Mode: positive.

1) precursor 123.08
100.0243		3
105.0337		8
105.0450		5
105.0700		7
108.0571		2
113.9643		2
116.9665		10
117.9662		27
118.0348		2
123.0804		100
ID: By mass alone: 105.0700 C8H9+. No formula scored well. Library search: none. RT 50 s.

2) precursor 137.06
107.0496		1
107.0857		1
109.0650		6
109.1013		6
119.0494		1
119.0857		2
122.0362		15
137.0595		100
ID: By mass alone: 109.0650 C7H9O+. No formula scored well. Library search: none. RT 50 s.

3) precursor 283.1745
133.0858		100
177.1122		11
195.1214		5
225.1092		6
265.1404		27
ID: No formula scored well. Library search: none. RT 51 s.

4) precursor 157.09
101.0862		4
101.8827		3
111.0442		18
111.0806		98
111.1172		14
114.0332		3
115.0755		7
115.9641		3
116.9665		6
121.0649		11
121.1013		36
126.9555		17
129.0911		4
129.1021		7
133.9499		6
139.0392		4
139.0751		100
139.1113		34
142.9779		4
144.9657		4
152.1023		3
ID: No formula scored well. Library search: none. RT 52 s.

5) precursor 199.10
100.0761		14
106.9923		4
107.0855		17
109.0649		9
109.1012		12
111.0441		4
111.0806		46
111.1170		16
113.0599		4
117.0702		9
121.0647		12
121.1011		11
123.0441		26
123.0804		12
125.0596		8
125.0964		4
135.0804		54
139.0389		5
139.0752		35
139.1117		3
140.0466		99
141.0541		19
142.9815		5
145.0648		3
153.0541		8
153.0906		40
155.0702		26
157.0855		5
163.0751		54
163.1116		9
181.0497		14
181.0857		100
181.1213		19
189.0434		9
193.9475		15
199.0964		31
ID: By mass alone: 121.1011 C9H13+, 111.1170 C8H15+, 109.1012 C8H13+, 107.0855 C8H11+. No formula scored well. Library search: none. RT 52 s.

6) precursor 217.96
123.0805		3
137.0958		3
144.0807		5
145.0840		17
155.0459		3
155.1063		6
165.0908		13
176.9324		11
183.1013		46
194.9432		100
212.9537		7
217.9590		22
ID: Reads as inorganic or metal-containing ion. A better scan would help confirm this. RT 53 s.

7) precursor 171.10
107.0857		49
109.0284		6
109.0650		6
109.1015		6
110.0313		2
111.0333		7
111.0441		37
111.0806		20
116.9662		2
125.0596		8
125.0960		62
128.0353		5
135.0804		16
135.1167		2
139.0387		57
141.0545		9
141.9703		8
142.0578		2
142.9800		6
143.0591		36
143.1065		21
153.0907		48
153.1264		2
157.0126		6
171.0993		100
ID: By mass alone: 111.0806 C7H11O+, 111.0441 C6H7O2+, 109.1015 C8H13+, 109.0650 C7H9O+, 107.0857 C8H11+. No formula scored well. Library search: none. RT 56 s.

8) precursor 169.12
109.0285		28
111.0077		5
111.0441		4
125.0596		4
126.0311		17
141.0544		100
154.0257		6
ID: No formula scored well. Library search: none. RT 57 s.

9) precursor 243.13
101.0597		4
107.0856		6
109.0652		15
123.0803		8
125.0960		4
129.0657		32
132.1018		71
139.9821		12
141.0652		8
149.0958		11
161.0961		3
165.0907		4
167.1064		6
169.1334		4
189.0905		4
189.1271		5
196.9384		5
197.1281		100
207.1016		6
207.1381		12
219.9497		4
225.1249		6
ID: No formula scored well. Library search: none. RT 58 s.

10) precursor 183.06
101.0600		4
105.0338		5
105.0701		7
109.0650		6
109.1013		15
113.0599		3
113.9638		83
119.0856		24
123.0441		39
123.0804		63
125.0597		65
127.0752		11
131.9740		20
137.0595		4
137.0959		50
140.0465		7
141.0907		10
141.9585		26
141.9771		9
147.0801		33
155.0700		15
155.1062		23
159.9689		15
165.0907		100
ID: By mass alone: 123.0804 C8H11O+, 109.0650 C7H9O+, 105.0701 C8H9+. No formula scored well. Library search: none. RT 58 s.

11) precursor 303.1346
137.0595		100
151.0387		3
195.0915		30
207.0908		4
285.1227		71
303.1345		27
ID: No formula scored well. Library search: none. RT 59 s.

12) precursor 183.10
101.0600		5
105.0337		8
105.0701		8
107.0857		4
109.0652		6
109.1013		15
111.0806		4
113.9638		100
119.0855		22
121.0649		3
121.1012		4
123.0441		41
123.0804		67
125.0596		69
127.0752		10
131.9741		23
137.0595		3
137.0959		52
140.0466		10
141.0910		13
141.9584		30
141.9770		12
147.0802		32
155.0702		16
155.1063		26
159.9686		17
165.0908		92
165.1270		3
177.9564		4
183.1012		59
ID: By mass alone: 155.0702 C8H11O3+, 141.0910 C8H13O2+, 123.0441 C7H7O2+, 119.0855 C9H11+, 109.1013 C8H13+, 109.0652 C7H9O+, 105.0701 C8H9+. No formula scored well. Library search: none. RT 60 s.

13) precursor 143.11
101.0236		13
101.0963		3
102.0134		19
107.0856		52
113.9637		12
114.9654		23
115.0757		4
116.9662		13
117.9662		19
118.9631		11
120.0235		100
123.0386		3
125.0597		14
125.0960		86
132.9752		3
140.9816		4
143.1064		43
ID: No formula scored well. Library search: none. RT 60 s.

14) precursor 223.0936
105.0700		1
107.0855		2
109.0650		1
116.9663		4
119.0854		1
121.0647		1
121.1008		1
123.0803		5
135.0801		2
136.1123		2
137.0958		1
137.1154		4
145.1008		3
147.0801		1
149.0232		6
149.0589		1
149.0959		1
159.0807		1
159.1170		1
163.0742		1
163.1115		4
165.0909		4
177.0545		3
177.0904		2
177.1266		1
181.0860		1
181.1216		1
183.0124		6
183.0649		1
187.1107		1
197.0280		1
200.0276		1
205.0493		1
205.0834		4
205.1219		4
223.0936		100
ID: By mass alone: 121.1008 C9H13+, 109.0650 C7H9O+, 107.0855 C8H11+. No formula scored well. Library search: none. RT 60 s.

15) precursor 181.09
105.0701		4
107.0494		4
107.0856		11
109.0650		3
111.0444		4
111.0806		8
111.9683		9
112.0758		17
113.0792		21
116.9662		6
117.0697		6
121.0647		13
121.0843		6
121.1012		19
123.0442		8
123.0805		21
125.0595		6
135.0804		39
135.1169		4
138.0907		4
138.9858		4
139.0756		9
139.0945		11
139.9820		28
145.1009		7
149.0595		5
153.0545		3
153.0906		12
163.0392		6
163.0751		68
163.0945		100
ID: By mass alone: 121.1012 C9H13+. No formula scored well. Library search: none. RT 61 s.

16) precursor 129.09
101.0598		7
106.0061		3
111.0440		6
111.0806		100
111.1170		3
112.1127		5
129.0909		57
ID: By mass alone: 111.0806 C7H11O+, 101.0598 C5H9O2+. No formula scored well. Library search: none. RT 61 s.

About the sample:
The study covers: Homo sapiens, Felis catus
Instrument: qExactive
Extract: 70% methanol swab extract
Method: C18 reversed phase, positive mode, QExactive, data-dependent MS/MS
Title: Fermentation Festival Samples GNPS
MassIVE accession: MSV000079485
